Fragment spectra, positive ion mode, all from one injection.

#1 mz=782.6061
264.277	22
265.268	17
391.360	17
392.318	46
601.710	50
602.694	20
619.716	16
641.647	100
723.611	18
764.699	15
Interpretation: Best ion formula, uncertain: C45H85NO7P+. A better scan would help confirm this. Retention time: 61.5 min.

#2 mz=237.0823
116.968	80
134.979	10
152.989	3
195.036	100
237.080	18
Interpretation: Likely calcium adduct ion: CaC8H21O3S+. Retention time: 61.7 min.

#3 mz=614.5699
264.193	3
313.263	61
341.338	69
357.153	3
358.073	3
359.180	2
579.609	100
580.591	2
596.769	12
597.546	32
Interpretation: Composition C37H76NO5+; not identified further. Retention time: 62.3 min.

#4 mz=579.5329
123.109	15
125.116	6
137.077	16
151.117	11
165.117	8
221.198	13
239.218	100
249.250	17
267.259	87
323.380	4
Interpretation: Composition C37H71O4+; not identified further. A better scan would help confirm this. Retention time: 62.4 min.

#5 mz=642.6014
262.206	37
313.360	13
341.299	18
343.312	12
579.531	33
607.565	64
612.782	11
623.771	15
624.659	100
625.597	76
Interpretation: Best ion formula, uncertain: C39H80NO5+. Retention time: 62.5 min.

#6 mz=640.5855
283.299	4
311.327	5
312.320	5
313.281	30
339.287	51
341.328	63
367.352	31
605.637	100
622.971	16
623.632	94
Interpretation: Best ion formula, uncertain: C39H78NO5+. Much of the strong signal is not assigned to this ion. Retention time: 62.5 min.

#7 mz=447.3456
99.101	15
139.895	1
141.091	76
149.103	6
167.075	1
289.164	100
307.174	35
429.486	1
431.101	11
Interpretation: Likely formula C28H46O4 ([M+H]+, ion C28H47O4+). Much of the strong signal is not assigned to this ion. Retention time: 62.6 min.

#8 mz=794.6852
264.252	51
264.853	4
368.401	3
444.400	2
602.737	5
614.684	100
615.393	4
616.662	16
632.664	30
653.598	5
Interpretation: Composition C48H92NO7+; not identified further. A better scan would help confirm this. Retention time: 62.6 min.

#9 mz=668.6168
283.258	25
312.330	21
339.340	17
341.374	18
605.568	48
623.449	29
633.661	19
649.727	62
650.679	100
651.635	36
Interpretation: Best ion formula, uncertain: C41H82NO5+. Much of the strong signal is not assigned to this ion. Retention time: 62.6 min.

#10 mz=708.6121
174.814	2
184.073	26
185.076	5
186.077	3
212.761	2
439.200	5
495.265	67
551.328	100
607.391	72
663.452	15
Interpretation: Best ion formula, uncertain: C43H82NO6+. The call may need more than this one scan. Much of the strong signal is not assigned to this ion. Retention time: 62.6 min.

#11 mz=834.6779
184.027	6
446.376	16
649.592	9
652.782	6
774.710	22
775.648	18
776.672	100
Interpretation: Likely the lipid HexCer 42:1;O2 (C48H93NO8, [M+Na]+). This ion alone may not settle the call. Retention time: 62.6 min.
Fragment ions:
776.672 = C46H91NNaO6+ loss of C2H2O2
775.648 = C48H87O7+ loss of H6NNaO
649.592 = C45H77O2+

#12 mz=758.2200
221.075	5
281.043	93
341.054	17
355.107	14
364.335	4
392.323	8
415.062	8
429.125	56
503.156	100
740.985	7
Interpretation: Reads as siloxane background ion. A better scan would help confirm this. Retention time: 62.8 min.

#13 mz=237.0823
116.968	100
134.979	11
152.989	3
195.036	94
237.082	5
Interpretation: Likely calcium adduct ion: CaC8H21O3S+. Retention time: 62.8 min.

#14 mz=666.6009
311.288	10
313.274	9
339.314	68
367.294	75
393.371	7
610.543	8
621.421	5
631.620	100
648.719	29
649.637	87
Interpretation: Best ion formula, uncertain: C41H80NO5+. Much of the strong signal is not assigned to this ion. Retention time: 62.8 min.

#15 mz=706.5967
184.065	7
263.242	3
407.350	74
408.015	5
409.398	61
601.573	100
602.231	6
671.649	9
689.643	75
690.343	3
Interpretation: Best ion formula, uncertain: C43H80NO6+. A better scan would help confirm this. Retention time: 62.8 min.
Fragment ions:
601.573 = C37H77O5+
407.350 = C26H47O3+

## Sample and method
Sample origin: Mus musculus
Acquired on: LTQ Orbitrap Velos Pro
Time: 7 days
Method: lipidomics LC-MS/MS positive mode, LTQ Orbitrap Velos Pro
Material: lung
Title: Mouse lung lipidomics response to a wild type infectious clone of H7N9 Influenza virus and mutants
